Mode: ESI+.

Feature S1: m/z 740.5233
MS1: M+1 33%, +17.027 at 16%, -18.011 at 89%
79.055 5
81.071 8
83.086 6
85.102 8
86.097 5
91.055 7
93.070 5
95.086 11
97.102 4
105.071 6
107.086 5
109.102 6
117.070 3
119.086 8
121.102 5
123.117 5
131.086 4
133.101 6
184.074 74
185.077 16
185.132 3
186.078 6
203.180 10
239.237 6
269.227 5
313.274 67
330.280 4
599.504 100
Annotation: Ion formula C41H75NO8P+; adduct and structure open. Elutes at 8.6 min. CE 25.

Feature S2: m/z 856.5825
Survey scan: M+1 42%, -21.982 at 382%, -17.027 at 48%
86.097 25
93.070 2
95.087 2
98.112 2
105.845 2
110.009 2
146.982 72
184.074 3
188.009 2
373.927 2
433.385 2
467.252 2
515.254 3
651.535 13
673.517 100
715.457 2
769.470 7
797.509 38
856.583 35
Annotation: A weak lead: PC 40:6, C48H84NO8P, [M+Na]+. Elutes at 8.5 min. CE 25.
Assigned peaks: 86.097 = C5H12N+ | 146.982 = C2H5NaO4P+ | 856.583 = C48H84NNaO8P+ precursor

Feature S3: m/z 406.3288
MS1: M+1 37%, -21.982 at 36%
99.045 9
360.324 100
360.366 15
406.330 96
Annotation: Tentative composition C23H45NNaO3+. A better scan would help confirm this. Elutes at 8.7 min. CE 25.

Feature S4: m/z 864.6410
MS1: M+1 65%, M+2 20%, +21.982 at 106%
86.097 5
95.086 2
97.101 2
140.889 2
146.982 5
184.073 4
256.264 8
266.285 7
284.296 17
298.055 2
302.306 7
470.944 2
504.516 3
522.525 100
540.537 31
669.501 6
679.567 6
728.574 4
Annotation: Ion formula C46H90NO13+; adduct and structure open. Elutes at 8.6 min. CE 25.

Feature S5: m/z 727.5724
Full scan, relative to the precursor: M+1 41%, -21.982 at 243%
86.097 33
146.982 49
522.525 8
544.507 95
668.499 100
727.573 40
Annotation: Ion formula C39H81N2NaO6P+; adduct and structure open. Elutes at 8.6 min. CE 25.

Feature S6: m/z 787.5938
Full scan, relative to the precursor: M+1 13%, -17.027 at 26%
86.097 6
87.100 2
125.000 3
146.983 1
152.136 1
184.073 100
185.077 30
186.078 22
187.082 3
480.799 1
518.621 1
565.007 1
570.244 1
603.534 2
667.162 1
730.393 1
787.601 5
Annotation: Tentative composition C43H84N2O8P+. Another ion of the same compound would help confirm this. Elutes at 8.7 min. CE 25.
Assigned peaks: 86.097 = C5H12N+ | 184.073 = C5H15NO4P+ | 787.601 = C43H84N2O8P+ precursor

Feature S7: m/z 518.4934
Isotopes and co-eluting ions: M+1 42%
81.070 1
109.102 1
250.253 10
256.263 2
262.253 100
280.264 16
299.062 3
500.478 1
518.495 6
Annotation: Ion formula C34H64NO2+; adduct and structure open. Elutes at 8.5 min. CE 25.

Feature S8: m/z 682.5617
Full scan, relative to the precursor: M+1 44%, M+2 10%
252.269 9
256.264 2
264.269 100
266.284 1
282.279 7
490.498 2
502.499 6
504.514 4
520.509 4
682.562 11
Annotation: Ion formula C40H76NO7+; adduct and structure open. Elutes at 8.5 min. CE 25.

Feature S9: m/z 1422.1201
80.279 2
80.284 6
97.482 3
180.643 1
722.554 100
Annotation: Ion formula C80H154N2NaO16+; adduct and structure open. Another ion of the same compound would help confirm this. Much of the strong signal is not assigned to this ion. Elutes at 8.5 min. CE 25.

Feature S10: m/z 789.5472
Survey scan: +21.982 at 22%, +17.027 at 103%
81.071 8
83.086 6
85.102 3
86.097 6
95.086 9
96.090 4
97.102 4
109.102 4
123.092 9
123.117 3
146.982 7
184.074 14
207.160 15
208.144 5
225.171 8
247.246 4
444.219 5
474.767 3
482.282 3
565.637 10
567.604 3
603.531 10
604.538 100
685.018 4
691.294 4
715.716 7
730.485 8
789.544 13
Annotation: Probably PS 36:2, C42H78NO10P, as [M+H]+. What was isolated is the M+1 isotope of that ion. Elutes at 8.6 min. CE 25.

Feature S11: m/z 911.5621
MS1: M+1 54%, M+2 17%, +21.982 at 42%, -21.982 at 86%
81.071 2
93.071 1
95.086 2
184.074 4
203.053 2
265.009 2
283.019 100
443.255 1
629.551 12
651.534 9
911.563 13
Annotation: Ion formula C47H85NaO13P+; adduct and structure open. Elutes at 8.7 min. CE 25.

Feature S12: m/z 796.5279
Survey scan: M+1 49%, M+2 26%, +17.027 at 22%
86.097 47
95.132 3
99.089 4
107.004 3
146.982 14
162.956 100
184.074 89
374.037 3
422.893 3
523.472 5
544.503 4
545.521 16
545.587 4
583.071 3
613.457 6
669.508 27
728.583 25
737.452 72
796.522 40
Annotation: Tentative composition C42H80KNO8P+. Elutes at 8.6 min. CE 25.
Assigned peaks: 86.097 = C5H12N+ | 162.956 = C2H5KO4P+ | 545.521 = C36H67NO2+• | 796.522 = C42H80KNO8P+ precursor

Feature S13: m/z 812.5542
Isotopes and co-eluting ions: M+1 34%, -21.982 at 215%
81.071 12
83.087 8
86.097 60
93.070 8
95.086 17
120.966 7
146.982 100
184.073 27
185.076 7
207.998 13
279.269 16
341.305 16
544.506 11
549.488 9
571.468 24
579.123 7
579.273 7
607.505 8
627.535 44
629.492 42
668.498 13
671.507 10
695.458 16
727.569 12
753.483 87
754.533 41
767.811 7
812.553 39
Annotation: Probably PC O-38:7, C46H80NO7P, as [M+Na]+. Another ion of the same compound would help confirm this. Elutes at 8.6 min. CE 25.
Assigned peaks: 81.071 = C6H9+ | 83.087 = C6H11+ | 86.097 = C5H12N+ | 93.070 = C7H9+ | 95.086 = C7H11+ | 146.982 = C2H5NaO4P+ | 184.073 = C9H12O4+• | 549.488 = C33H66NaO4+ | 627.535 = C39H72NaO4+ | 812.553 = C46H80NNaO7P+ precursor

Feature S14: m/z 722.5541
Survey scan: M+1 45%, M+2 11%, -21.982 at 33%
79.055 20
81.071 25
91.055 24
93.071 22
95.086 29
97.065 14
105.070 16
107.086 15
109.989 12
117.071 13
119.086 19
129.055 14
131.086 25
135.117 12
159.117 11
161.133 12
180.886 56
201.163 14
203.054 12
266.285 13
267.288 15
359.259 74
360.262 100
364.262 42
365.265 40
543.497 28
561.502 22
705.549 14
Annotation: Ion formula C40H77NNaO8+; adduct and structure open. Class: Sphingolipids. Another ion of the same compound would help confirm this. Elutes at 8.5 min. CE 25.
Assigned peaks: 79.055 = C6H7+ | 81.071 = C6H9+ | 91.055 = C7H7+ | 93.071 = C7H9+ | 95.086 = C7H11+ | 97.065 = C6H9O+ | 105.070 = C8H9+ | 107.086 = C8H11+ | 109.989 = C4NO3+ | 117.071 = C9H9+ | 119.086 = C9H11+ | 129.055 = C6H9O3+ | 131.086 = C10H11+ | 135.117 = C10H15+ | 159.117 = C12H15+ | 161.133 = C12H17+ | 203.054 = C6H12NaO6+ | 266.285 = C18H36N+ | 359.259 = C23H35O3+

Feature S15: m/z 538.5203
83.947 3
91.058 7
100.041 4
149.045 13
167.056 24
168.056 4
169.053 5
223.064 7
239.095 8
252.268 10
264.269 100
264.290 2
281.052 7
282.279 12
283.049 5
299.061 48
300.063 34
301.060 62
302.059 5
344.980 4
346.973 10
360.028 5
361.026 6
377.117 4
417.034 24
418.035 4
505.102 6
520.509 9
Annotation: Ion formula C34H68NO3+; adduct and structure open. Much of the strong signal is not assigned to this ion. The spectrum may be mixed. Elutes at 8.5 min. CE 25.

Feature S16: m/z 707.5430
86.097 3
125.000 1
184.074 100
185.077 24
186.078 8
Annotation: Probably PC 30:0, C38H76NO8P, as [M+H]+. What was isolated is the M+1 isotope of that ion. The spectrum may be mixed. Elutes at 8.6 min. CE 25.

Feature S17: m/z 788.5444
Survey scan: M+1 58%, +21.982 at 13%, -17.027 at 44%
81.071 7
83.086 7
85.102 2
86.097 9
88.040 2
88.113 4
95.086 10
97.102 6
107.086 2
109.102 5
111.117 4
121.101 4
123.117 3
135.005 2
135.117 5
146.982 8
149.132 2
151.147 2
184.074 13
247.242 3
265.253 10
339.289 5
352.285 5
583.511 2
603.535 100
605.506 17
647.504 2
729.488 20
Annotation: Ion formula C42H79NO10P+; adduct and structure open. Elutes at 8.5 min. CE 25.

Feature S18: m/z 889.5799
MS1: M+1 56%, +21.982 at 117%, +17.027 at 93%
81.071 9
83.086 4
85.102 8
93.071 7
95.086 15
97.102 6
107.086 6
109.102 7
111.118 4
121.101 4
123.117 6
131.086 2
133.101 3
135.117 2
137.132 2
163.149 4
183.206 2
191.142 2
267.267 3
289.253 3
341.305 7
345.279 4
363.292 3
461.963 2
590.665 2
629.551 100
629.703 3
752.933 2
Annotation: Ion formula C47H86O13P+; adduct and structure open. Elutes at 8.7 min. CE 25.

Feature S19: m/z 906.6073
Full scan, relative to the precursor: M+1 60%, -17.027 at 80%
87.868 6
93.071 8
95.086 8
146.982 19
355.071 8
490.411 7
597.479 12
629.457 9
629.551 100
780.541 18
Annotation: Ion formula C47H89NO13P+; adduct and structure open. Elutes at 8.6 min. CE 25.

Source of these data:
Organism: Homo sapiens
Acquired on: Thermo Q Exactive Orbitrap
Run details: blank or medium control
Extract: methanol-chloroform lipid extraction
Method: positive ion mode
Strain: RCC4
Medium: DMEM with 10% fetal bovine serum
Material: renal cancer cells
Genotype: control shRNA (shNC)
Data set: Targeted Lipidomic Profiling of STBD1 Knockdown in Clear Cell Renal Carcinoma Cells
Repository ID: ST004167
